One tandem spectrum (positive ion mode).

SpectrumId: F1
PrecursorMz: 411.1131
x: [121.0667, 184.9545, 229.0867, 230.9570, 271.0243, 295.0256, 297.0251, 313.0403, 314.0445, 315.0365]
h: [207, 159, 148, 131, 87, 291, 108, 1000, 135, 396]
[M+H]+ of C21H24Cl2O4; best candidate, uncertain: spirodiclofen, CCC(C)(C)C(=O)OC1=C(c2ccc(Cl)cc2Cl)C(=O)OC12CCCCC2. Likely class: Benzene and substituted derivatives. Confidence 0.61. Elutes at 548 s.
Chance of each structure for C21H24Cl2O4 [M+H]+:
- spirodiclofen, CCC(C)(C)C(=O)OC1=C(c2ccc(Cl)cc2Cl)C(=O)OC12CCCCC2 0.61
- CCC(C)(C)C(=O)OC1=C(c2ccc(Cl)cc2Cl)C(=O)C2(CCCCC2)O1 0.09
- CC(C)(C)CC(=O)OC1=C(c2ccc(Cl)cc2Cl)C(=O)OC12CCCCC2 0.09
- CCC(C)(C)C(=O)OC1=C(c2cc(Cl)cc(Cl)c2)C(=O)OC12CCCCC2 0.04
- something else 0.17

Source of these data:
Species: Citrus sinensis
Instrument: maXis 4G
Study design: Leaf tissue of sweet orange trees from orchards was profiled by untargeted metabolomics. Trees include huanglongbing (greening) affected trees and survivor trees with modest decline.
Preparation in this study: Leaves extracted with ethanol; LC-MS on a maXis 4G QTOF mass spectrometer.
Extract: ethanol
Material: leaf
Method: maXis 4G LC-MS
Dataset: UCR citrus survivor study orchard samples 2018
